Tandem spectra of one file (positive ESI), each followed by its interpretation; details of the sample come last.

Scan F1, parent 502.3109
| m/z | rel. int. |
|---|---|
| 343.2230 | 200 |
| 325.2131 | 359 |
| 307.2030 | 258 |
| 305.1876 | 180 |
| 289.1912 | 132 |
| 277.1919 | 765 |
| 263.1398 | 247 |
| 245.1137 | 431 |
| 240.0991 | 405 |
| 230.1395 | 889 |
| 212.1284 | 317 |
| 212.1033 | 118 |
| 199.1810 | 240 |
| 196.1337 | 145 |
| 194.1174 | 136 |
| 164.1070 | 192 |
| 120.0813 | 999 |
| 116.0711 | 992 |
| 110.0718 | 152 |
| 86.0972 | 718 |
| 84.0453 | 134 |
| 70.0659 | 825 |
Low-mass fragments fit 120.0813 C8H10N+, 116.0711 C5H10NO2+, 110.0718 C5H8N3+, 86.0972 C5H12N+, 84.0453 C4H6NO+, 70.0659 C4H8N+. No confident formula. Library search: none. Eluted at 491 s.

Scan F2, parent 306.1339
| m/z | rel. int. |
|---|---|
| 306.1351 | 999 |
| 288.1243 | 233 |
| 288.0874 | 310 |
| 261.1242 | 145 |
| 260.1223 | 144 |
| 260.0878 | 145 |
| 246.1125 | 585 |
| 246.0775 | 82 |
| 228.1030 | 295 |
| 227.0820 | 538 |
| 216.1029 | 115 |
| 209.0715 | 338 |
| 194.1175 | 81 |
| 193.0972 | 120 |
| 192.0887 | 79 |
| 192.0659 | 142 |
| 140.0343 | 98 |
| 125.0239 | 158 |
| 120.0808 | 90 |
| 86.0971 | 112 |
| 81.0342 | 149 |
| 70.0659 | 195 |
Ion formula probably C16H20NO5+. Eluted at 491 s.

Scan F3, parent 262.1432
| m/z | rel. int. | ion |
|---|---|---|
| 262.1444 | 999 | precursor |
| 245.1299 | 70 |  |
| 244.0970 | 154 |  |
| 234.1128 | 62 | C13H16NO3+ (C2H4 lost) |
| 234.0773 | 42 |  |
| 220.0970 | 62 | C12H14NO3+ (C3H6 lost) |
| 217.0990 | 78 |  |
| 216.1233 | 60 |  |
| 216.1025 | 247 | C13H14NO2+ (C2H6O lost) |
| 216.0670 | 41 |  |
| 204.0657 | 52 | C11H10NO3+ (C4H10 lost) |
| 202.0865 | 117 | C12H12NO2+ (C3H8O lost) |
| 188.0709 | 55 | C11H10NO2+ (C4H10O lost) |
| 166.0296 | 212 |  |
| 148.0190 | 246 |  |
| 136.0763 | 60 | C8H10NO+ |
| 120.0813 | 104 | C8H10N+ |
| 116.0710 | 60 | C5H10NO2+ |
| 94.0294 | 64 | C5H4NO+ |
| 86.0972 | 68 | C5H12N+ |
| 72.0816 | 50 | C4H10N+ |
| 70.0659 | 632 | C4H8N+ |
Ion formula probably C15H20NO3+. Estimated probability 0.57. Eluted at 491 s.

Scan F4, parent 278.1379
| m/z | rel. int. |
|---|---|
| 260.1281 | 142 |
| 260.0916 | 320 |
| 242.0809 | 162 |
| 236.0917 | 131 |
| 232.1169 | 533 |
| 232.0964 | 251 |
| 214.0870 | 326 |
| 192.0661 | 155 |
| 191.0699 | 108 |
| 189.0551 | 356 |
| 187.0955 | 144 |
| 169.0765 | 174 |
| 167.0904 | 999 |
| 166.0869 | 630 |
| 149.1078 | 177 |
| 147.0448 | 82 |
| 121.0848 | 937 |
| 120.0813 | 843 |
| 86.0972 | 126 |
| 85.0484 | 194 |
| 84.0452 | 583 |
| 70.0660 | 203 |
Mass differences fit H2O to 260.1281, C3H6 to 236.0917, C2H6O to 232.0964. Low-mass fragments fit 149.1078 C9H13N2+, 120.0813 C8H10N+, 86.0972 C5H12N+, 84.0452 C4H6NO+, 70.0660 C4H8N+. No confident formula. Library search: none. Eluted at 492 s.

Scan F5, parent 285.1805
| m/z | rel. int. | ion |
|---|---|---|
| 268.0963 | 794 |  |
| 267.1718 | 282 | C14H23N2O3+ (H2O lost) |
| 267.1107 | 434 |  |
| 262.0866 | 385 |  |
| 257.1291 | 179 |  |
| 253.0866 | 147 |  |
| 249.1606 | 999 | C14H21N2O2+ (2 H2O lost) |
| 240.1014 | 124 |  |
| 239.1409 | 177 | C12H19N2O3+ (C2H6O lost) |
| 237.1613 | 124 | C13H21N2O2+ (CH4O2 lost) |
| 231.1508 | 150 | C14H19N2O+ (3 H2O lost) |
| 218.0986 | 139 |  |
| 207.1498 | 891 | C12H19N2O+ (C2H6O3 lost) |
| 195.1136 | 216 | C10H15N2O2+ (C4H10O2 lost) |
| 177.1030 | 146 |  |
| 166.0293 | 153 |  |
| 152.1073 | 126 | C9H14NO+ |
| 148.0190 | 218 |  |
| 144.1024 | 448 | C7H14NO2+ |
| 86.0972 | 363 | C5H12N+ |
| 72.0816 | 239 | C4H10N+ |
| 70.0659 | 227 | C4H8N+ |
Ion formula probably C14H25N2O4+. Estimated probability 0.57. Eluted at 494 s.

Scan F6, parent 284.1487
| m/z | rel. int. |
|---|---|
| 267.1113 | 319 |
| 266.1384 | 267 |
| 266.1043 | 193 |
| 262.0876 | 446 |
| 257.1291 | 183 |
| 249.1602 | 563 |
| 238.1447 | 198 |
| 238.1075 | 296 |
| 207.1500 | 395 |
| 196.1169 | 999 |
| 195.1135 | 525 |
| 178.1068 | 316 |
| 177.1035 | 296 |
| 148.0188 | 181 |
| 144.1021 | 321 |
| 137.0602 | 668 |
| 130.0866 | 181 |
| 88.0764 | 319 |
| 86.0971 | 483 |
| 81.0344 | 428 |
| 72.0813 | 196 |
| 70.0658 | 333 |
Mass differences fit H2O to 266.1384, CH2O2 to 238.1447, C2H6O to 238.1075. Low-mass fragments fit 130.0866 C6H12NO2+, 88.0764 C4H10NO+, 86.0971 C5H12N+, 81.0344 C5H5O+, 72.0813 C4H10N+, 70.0658 C4H8N+. No confident formula. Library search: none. Eluted at 494 s.

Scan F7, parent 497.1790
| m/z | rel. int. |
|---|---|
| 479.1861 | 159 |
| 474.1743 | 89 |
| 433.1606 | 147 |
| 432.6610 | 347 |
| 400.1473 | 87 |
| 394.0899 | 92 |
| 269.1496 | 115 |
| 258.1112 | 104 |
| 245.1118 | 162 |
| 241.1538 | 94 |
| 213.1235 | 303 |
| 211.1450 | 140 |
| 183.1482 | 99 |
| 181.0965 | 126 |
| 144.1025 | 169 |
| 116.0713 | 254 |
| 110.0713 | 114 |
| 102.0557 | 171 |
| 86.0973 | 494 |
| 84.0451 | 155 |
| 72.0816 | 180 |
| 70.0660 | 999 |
Low-mass fragments fit 144.1025 C7H14NO2+, 116.0713 C5H10NO2+, 110.0713 C5H8N3+, 102.0557 C4H8NO2+, 86.0973 C5H12N+, 84.0451 C4H6NO+, 72.0816 C4H10N+, 70.0660 C4H8N+. No confident formula. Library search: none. Eluted at 494 s.

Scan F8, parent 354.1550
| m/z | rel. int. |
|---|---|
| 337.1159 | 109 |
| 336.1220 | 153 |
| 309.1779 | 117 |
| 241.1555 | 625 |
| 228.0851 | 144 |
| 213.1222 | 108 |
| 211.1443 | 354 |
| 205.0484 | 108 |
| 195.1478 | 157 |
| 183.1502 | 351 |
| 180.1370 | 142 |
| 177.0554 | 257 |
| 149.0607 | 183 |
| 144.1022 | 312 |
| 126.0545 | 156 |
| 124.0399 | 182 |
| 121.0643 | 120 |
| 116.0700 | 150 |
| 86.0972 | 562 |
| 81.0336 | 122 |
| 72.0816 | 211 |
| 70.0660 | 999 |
Low-mass fragments fit 124.0399 C6H6NO2+, 86.0972 C5H12N+, 81.0336 C5H5O+, 72.0816 C4H10N+, 70.0660 C4H8N+. No confident formula. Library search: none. Eluted at 494 s.

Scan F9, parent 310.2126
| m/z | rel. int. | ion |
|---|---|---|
| 310.2130 | 999 | precursor |
| 293.1550 | 82 |  |
| 292.1581 | 80 |  |
| 292.1200 | 72 |  |
| 274.1076 | 88 |  |
| 265.1567 | 114 | C14H21N2O3+ (C2H7N lost) |
| 264.1230 | 84 |  |
| 251.1398 | 326 | C13H19N2O3+ (C3H9N lost) |
| 233.1291 | 178 | C13H17N2O2+ (C3H11NO lost) |
| 225.1239 | 105 | C11H17N2O3+ (C5H11N lost) |
| 222.0823 | 278 |  |
| 221.0791 | 108 |  |
| 215.1177 | 74 |  |
| 178.0587 | 360 |  |
| 177.0551 | 186 |  |
| 165.1028 | 144 | C9H13N2O+ |
| 154.0870 | 118 | C8H12NO2+ |
| 152.1077 | 84 | C9H14NO+ |
| 97.0767 | 224 | C5H9N2+ |
| 86.0973 | 135 | C5H12N+ |
| 81.0342 | 391 | C5H5O+ |
| 70.0660 | 164 | C4H8N+ |
Ion formula probably C16H28N3O3+. Estimated probability 0.57. Eluted at 495 s.

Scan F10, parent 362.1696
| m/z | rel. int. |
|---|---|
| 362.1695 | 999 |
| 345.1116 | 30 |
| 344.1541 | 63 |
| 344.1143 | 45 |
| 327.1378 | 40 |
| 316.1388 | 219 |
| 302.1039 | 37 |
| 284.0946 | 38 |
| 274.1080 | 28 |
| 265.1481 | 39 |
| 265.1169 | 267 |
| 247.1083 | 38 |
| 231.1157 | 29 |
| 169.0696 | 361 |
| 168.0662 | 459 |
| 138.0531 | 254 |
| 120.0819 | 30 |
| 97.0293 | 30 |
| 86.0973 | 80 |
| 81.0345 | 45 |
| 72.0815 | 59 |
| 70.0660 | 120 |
Low-mass fragments fit 168.0662 C8H10NO3+, 120.0819 C8H10N+, 97.0293 C5H5O2+, 86.0973 C5H12N+, 81.0345 C5H5O+, 72.0815 C4H10N+, 70.0660 C4H8N+. No confident formula. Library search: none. Eluted at 495 s.

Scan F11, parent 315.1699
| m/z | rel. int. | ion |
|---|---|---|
| 315.1708 | 999 | precursor |
| 298.1076 | 20 |  |
| 297.1255 | 25 |  |
| 272.1531 | 81 | C16H20N2O2+• |
| 271.1446 | 21 | C16H19N2O2+ (C2H4O lost) |
| 269.1544 | 28 |  |
| 257.1290 | 140 | C15H17N2O2+ (C3H6O lost) |
| 254.1422 | 49 | C16H18N2O+• |
| 251.0939 | 23 |  |
| 244.1211 | 31 | C14H16N2O2+• |
| 225.0766 | 120 |  |
| 204.1025 | 96 | C12H14NO2+ |
| 197.1288 | 48 | C10H17N2O2+ |
| 183.1141 | 20 | C9H15N2O2+ |
| 175.1235 | 38 | C11H15N2+ |
| 156.1387 | 146 | C9H18NO+ |
| 156.0659 | 109 | C7H10NO3+ |
| 144.1025 | 34 | C7H14NO2+ |
| 120.0813 | 31 | C8H10N+ |
| 86.0971 | 60 | C5H12N+ |
| 72.0816 | 19 | C4H10N+ |
| 70.0660 | 26 | C4H8N+ |
C18H23N2O3+; most likely C18H22N2O3 as [M+H]+. No structure assigned. Estimated probability 0.82. Eluted at 496 s.

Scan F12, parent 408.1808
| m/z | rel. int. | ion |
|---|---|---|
| 408.1805 | 268 | precursor |
| 249.1602 | 54 |  |
| 215.1398 | 47 |  |
| 193.0865 | 999 | C11H13O3+ |
| 175.0760 | 39 |  |
| 165.0551 | 79 | C9H9O3+ |
| 136.0762 | 74 | C8H10NO+ |
| 86.0973 | 175 | C5H12N+ |
| 70.0659 | 79 | C4H8N+ |
Ion formula probably C24H26NO5+. Estimated probability 0.53. Eluted at 496 s.

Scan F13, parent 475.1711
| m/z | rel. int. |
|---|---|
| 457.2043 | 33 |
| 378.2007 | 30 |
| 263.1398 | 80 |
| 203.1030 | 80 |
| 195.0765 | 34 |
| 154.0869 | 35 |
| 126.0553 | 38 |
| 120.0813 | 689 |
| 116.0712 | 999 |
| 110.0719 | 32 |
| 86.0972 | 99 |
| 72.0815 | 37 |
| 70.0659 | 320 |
Candidate ion formulas, none certain: C23H27N2O9+ (score 0.56, explains 85%). If right, neutral C23H26N2O9, [M+H]+. If C23H27N2O9+: peaks explained: 263.1398 C14H19N2O3+, 203.1030 C8H15N2O4+, 120.0813 C8H10N+, 116.0712 C5H10NO2+, 86.0972 C5H12N+, 70.0659 C4H8N+. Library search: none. Eluted at 496 s.

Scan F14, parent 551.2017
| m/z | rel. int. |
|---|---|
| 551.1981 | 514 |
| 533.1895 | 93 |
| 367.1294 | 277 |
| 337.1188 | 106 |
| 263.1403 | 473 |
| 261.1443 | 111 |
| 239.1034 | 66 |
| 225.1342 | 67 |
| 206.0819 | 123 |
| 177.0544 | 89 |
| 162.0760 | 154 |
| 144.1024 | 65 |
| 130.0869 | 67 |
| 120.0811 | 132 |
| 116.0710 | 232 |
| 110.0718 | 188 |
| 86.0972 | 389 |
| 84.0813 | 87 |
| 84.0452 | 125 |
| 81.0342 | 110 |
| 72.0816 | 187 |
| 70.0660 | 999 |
Low-mass fragments fit 144.1024 C7H14NO2+, 130.0869 C6H12NO2+, 120.0811 C8H10N+, 116.0710 C5H10NO2+, 110.0718 C5H8N3+, 86.0972 C5H12N+, 84.0813 C5H10N+, 84.0452 C4H6NO+, 81.0342 C5H5O+, 72.0816 C4H10N+, 70.0660 C4H8N+. Candidate ion formulas, none certain: C21H35N4O11S+ (score 0.08, explains 92%). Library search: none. Eluted at 496 s.

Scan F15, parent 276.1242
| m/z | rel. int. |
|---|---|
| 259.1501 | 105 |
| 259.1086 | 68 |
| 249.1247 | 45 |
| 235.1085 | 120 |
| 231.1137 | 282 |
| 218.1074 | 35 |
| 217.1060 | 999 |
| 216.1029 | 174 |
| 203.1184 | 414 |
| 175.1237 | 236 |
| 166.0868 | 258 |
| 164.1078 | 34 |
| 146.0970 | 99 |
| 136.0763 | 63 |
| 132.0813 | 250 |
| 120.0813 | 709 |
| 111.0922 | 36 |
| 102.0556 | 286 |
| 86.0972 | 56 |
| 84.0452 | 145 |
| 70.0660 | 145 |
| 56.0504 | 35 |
Ion formula probably C15H18NO4+. This scan alone may not settle the call. Much of the strong signal is not assigned to this ion. Eluted at 498 s.

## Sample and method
Source given for the study: cereal vinegar sediment (food)
Acquired on: Q Exactive HF-X
Study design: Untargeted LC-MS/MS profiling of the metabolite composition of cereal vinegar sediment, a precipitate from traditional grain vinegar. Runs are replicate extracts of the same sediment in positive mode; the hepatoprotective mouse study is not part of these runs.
Sample metadata: material: cereal vinegar sediment; extract: 80% methanol; method: positive mode, HSS T3, Q Exactive HF-X
Study: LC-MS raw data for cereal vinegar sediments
